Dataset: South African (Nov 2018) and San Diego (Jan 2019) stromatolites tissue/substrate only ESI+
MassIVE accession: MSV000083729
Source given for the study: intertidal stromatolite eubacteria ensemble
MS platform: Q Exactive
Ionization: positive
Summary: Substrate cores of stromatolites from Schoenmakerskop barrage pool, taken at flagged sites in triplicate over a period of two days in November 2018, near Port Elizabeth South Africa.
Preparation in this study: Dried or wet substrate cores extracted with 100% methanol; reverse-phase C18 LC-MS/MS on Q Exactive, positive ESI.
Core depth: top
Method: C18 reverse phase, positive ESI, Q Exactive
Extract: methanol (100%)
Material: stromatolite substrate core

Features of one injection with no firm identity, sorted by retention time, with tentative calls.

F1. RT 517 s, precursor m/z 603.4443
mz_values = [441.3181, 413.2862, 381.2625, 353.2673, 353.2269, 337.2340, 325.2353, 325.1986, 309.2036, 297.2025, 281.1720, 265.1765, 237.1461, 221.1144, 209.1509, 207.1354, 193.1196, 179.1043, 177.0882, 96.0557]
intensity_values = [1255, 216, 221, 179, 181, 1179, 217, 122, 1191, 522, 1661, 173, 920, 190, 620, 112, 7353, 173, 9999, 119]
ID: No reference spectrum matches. Formula: undetermined.

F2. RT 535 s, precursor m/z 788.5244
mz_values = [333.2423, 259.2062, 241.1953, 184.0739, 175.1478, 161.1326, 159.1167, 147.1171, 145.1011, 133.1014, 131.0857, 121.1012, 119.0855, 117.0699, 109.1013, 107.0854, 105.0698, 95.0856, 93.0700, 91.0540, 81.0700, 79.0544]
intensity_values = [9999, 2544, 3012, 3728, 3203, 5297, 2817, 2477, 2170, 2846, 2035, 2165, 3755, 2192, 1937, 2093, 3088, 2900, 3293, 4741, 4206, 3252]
assignment = ["C21H33O3+", "C18H27O+", "C18H25+", "C5H15NO4P+", "C13H19+", "C12H17+", "C12H15+", "C11H15+", "C11H13+", "C10H13+", "C10H11+", "C9H13+", "C9H11+", "C9H9+", "C8H13+", "C8H11+", "C8H9+", "C7H11+", "C7H9+", "C7H7+", "C6H9+", "C6H7+"]
ID: Tentative composition C45H75NO8P+. Class: Glycerophospholipids. This scan alone may not settle the call.

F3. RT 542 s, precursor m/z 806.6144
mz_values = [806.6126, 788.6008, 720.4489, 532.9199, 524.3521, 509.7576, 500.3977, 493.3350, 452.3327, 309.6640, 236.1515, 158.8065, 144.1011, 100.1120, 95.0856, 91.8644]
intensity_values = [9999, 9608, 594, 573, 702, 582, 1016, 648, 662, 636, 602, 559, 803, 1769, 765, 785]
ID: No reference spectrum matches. Formula: undetermined. By mass alone: 100.1120 C6H14N+, 95.0856 C7H11+.

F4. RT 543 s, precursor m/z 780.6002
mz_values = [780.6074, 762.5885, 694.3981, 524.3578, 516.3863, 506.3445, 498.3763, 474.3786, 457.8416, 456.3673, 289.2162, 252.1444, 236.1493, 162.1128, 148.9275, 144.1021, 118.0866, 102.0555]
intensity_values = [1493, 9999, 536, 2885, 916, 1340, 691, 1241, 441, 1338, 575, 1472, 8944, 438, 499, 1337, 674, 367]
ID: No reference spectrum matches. Formula: undetermined. Precursor loses H2O to 762.5885. By mass alone: 144.1021 C7H14NO2+, 118.0866 C5H12NO2+.

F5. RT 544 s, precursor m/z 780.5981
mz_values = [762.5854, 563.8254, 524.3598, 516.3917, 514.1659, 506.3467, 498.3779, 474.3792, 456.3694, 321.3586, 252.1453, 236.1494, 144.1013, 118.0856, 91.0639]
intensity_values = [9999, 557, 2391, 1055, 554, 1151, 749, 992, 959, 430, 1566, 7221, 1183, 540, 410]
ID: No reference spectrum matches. Formula: undetermined. Precursor loses H2O to 762.5854. By mass alone: 118.0856 C5H12NO2+.

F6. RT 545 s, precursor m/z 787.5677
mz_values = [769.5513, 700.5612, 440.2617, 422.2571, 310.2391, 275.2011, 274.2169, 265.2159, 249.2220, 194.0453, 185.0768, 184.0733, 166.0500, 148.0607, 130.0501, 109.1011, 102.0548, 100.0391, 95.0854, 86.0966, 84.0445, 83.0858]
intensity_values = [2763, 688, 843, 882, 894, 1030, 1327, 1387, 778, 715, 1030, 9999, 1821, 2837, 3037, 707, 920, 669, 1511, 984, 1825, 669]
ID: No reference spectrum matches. Formula: undetermined. By mass alone: 130.0501 C5H8NO3+, 109.1011 C8H13+, 102.0548 C4H8NO2+, 100.0391 C4H6NO2+, 95.0854 C7H11+, 86.0966 C5H12N+, 84.0445 C4H6NO+, 83.0858 C6H11+.

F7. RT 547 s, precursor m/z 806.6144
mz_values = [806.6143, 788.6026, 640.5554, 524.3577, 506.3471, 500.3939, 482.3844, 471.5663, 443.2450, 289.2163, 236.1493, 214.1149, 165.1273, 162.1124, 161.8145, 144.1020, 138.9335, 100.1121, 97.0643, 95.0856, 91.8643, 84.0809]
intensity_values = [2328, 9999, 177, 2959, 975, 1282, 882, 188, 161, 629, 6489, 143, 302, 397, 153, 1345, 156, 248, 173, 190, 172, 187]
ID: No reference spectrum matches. Formula: undetermined. Precursor loses H2O to 788.6026. By mass alone: 144.1020 C7H14NO2+.

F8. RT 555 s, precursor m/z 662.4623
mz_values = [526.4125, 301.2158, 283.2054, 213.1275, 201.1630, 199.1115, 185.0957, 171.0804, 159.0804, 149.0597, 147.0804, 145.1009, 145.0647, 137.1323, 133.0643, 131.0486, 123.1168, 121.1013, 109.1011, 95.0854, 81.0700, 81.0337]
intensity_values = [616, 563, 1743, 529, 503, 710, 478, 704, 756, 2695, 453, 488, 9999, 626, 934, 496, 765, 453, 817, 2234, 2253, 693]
assignment = ["C30H56NO6+", "C20H29O2+", "C20H27O+", "C15H17O+", "C15H21+", "C14H15O+", "C13H13O+", "C12H11O+", "C11H11O+", "C9H9O2+", "C10H11O+", "C11H13+", "C10H9O+", "C10H17+", "C9H9O+", "C9H7O+", "C9H15+", "C9H13+", "C8H13+", "C7H11+", "C6H9+", "C5H5O+"]
ID: C38H64NO8+; most likely C38H60O8 as [M+NH4]+. No structure assigned.

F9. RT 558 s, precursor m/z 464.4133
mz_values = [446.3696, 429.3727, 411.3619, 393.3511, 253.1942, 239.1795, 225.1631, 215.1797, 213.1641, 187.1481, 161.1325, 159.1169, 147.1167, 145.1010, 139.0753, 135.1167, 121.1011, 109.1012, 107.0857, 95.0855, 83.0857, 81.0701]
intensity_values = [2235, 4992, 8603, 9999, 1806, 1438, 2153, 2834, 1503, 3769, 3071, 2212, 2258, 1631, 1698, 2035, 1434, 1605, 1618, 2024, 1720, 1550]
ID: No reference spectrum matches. Formula: undetermined. By mass alone: 161.1325 C12H17+, 159.1169 C12H15+, 147.1167 C11H15+, 145.1010 C11H13+, 135.1167 C10H15+, 121.1011 C9H13+, 109.1012 C8H13+, 107.0857 C8H11+, 95.0855 C7H11+, 83.0857 C6H11+, 81.0701 C6H9+.

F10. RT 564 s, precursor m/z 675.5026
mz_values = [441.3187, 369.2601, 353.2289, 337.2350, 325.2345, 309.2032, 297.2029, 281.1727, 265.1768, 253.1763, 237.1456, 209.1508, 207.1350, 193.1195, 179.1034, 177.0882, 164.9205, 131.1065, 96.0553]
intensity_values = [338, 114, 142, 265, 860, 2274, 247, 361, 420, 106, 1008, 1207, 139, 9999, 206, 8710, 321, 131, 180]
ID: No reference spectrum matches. Candidate ion formulas, none certain: C35H72NaO10+ (score 0.14, explains 91%).

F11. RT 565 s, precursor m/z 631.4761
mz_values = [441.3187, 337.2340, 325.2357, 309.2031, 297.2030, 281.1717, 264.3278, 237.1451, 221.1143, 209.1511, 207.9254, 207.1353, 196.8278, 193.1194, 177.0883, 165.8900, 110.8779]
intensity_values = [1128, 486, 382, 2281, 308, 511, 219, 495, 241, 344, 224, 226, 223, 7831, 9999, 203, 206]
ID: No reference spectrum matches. Candidate ion formulas, none certain: C33H68NaO9+ (score 0.24, explains 85%).

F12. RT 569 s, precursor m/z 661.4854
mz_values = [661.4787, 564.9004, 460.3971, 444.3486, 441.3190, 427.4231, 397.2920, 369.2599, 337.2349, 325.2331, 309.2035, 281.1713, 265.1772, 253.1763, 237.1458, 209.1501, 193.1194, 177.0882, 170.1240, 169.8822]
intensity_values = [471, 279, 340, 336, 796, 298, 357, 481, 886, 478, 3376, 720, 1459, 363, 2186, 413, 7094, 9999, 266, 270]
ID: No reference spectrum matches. Formula: undetermined.

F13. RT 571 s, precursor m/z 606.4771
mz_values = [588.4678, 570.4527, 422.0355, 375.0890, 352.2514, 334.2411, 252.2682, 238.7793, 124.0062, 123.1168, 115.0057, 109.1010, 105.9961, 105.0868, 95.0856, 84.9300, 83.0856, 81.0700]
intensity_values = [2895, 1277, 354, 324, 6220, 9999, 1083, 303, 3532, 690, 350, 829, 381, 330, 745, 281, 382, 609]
assignment = ["C33H66NO5S+", "C33H64NO4S+", "", "", "C17H38NO4S+", "C17H36NO3S+", "C17H34N+", "", "C2H6NO3S+", "C9H15+", "", "C8H13+", "", "", "C7H11+", "", "", "C6H9+"]
ID: C33H68NO6S+; most likely C33H67NO6S as [M+H]+. No structure assigned. Class: Fatty Acyls.
Candidates for C33H67NO6S [M+H]+, with the chance of each: CC(C)CCCCCCCCCCCC(O)C(=O)NC(CS(=O)(=O)O)C(O)CCCCCCCCCCCC(C)C (in silico), p=0.07 | CCCCCCCCCCCCCCC(O)C(=O)NC(CS(=O)(=O)O)C(O)CCCCCCCCCCCCCC, p=0.04 | none of these, p=0.89

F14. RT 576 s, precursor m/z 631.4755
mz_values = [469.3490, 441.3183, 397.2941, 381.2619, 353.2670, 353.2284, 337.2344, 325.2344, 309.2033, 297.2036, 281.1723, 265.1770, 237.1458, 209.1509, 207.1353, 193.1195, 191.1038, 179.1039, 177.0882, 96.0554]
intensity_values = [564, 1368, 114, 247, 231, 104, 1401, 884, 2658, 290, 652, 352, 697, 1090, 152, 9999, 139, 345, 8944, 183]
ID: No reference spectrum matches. Formula: undetermined.

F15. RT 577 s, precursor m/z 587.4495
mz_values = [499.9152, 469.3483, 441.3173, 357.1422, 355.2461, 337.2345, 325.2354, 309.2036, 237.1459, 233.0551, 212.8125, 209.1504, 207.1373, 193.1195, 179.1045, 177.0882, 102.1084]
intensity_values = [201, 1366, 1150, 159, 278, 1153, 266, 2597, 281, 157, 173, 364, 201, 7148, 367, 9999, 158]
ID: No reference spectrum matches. Formula: undetermined.

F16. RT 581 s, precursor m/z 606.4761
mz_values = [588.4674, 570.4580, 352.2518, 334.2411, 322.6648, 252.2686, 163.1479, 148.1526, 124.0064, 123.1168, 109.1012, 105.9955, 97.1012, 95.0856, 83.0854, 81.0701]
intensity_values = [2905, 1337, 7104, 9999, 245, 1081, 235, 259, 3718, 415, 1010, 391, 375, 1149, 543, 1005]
assignment = ["C33H66NO5S+", "", "C17H38NO4S+", "C17H36NO3S+", "", "C17H34N+", "", "", "C2H6NO3S+", "C9H15+", "C8H13+", "", "", "C7H11+", "C6H11+", "C6H9+"]
ID: C33H68NO6S+; most likely C33H67NO6S as [M+H]+. No structure assigned. Class: Fatty Acyls.
Candidates for C33H67NO6S [M+H]+, with the chance of each: CC(C)CCCCCCCCCCCC(O)C(=O)NC(CS(=O)(=O)O)C(O)CCCCCCCCCCCC(C)C (in silico), p=0.07 | CCCCCCCCCCCCCCC(O)C(=O)NC(CS(=O)(=O)O)C(O)CCCCCCCCCCCCCC, p=0.04 | none of these, p=0.89

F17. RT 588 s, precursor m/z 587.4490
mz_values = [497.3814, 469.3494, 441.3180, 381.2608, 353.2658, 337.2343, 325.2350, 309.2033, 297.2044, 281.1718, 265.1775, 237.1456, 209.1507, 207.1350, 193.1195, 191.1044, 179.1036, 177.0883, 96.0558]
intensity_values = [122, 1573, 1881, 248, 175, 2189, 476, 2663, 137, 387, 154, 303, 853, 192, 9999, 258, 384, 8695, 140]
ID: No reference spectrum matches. Formula: undetermined.

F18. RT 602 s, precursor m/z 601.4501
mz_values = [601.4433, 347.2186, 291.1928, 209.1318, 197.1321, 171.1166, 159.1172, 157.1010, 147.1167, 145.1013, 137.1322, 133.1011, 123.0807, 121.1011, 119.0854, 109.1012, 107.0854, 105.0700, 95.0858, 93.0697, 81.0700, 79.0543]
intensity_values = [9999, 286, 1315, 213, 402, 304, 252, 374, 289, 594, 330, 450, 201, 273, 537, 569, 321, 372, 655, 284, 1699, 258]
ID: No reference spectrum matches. Formula: undetermined. By mass alone: 171.1166 C13H15+, 159.1172 C12H15+, 157.1010 C12H13+, 147.1167 C11H15+, 145.1013 C11H13+, 137.1322 C10H17+, 133.1011 C10H13+, 123.0807 C8H11O+, 121.1011 C9H13+, 119.0854 C9H11+, 109.1012 C8H13+, 107.0854 C8H11+, 105.0700 C8H9+, 95.0858 C7H11+, 93.0697 C7H9+, 81.0700 C6H9+, 79.0543 C6H7+.

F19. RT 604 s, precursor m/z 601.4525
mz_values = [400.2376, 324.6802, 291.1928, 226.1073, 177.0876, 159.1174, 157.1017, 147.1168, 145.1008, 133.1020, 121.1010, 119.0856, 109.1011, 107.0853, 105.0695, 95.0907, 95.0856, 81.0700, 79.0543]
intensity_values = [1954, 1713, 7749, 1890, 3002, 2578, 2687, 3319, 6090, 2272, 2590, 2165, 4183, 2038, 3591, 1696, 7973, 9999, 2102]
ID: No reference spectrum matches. Formula: undetermined. By mass alone: 159.1174 C12H15+, 157.1017 C12H13+, 147.1168 C11H15+, 145.1008 C11H13+, 121.1010 C9H13+, 119.0856 C9H11+, 109.1011 C8H13+, 107.0853 C8H11+, 105.0695 C8H9+, 95.0856 C7H11+, 81.0700 C6H9+, 79.0543 C6H7+.

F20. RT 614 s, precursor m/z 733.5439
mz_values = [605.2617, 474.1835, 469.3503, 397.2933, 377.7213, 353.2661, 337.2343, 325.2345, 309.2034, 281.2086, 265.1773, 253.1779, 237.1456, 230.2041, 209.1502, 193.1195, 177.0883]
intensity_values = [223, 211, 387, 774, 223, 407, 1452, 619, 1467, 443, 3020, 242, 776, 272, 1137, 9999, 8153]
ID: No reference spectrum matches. Candidate ion formulas, none certain: C38H78NaO11+ (score 0.29, explains 89%).

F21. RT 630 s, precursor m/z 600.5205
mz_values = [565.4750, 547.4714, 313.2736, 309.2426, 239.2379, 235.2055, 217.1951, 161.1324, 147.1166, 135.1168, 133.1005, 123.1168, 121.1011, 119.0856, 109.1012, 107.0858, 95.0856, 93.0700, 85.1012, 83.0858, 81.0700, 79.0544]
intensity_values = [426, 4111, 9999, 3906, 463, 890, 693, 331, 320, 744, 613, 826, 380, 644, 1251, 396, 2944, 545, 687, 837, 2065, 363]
assignment = ["", "C35H63O4+", "C19H37O3+", "C19H33O3+", "C16H31O+", "C16H27O+", "C16H25+", "", "", "C10H15+", "C10H13+", "C9H15+", "", "C9H11+", "C8H13+", "", "C7H11+", "C7H9+", "C6H13+", "C6H11+", "C6H9+", ""]
ID: Tentative composition C35H70NO6+.

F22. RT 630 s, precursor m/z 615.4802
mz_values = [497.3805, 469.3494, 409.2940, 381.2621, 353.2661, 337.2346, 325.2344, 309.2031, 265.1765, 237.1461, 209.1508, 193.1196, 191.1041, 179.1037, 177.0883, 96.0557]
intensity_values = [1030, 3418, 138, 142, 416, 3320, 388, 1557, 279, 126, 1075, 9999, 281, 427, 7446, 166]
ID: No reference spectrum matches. Formula: undetermined.
